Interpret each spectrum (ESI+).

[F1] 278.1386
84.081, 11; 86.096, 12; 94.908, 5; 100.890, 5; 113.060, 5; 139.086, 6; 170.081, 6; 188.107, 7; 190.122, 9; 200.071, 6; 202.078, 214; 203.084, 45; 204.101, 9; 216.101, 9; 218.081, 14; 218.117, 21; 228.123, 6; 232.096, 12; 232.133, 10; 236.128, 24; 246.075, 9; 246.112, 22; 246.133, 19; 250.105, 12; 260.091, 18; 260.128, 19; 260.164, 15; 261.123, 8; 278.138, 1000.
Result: Ion formula probably C15H20NO4+. Retention time: 2.6 min.

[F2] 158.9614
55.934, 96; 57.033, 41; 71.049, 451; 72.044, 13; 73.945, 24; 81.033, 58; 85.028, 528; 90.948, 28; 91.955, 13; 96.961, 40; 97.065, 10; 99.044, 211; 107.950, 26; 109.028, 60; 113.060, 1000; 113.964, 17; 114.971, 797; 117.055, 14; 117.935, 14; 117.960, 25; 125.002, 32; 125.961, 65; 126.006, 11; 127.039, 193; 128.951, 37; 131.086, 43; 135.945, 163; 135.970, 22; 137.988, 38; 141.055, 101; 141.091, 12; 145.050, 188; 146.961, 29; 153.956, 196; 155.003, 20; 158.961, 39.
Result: Probably not a sample metabolite as such: iron adduct ion, FeC3H5NO3+. Estimated probability 0.94. Retention time: 2.6 min.

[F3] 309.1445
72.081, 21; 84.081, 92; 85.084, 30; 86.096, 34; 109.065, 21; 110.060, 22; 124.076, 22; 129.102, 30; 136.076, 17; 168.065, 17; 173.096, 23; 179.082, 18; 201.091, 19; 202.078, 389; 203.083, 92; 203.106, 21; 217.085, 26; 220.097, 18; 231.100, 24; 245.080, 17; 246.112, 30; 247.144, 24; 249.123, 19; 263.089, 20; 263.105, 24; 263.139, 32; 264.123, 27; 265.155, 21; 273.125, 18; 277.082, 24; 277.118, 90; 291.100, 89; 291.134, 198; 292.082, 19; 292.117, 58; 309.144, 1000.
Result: Ion formula probably C15H21N2O5+. Retention time: 2.6 min.

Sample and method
Listed for the study as a whole: Synechococcus, environmental samples
MS platform: Orbitrap Exploris 480
Study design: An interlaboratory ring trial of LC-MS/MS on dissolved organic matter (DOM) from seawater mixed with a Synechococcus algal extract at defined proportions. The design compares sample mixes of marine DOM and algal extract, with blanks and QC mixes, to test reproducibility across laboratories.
Sample: material: DOM extract with medium algal extract (15 ug); method: Pos mode, MS2, Orbitrap Exploris 480, C18
Project: DOM Interlab Ring Trial LCMS - Lab 26
MassIVE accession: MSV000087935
